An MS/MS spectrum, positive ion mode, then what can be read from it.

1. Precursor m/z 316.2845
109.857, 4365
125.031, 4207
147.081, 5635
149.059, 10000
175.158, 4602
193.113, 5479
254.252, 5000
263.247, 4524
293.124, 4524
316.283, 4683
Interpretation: Best ion formula, uncertain: C18H38NO3+. Some main peaks are unassigned, so the spectrum may be mixed. Retention 5.3 min.

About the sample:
Source: Homo sapiens
MS platform: maXis
Material: skin swab, Arm
Time: week 9
Clinical group: healthy
Method: C18 positive ESI, maXis Q-TOF
Treatment: personal products resumed
Dataset: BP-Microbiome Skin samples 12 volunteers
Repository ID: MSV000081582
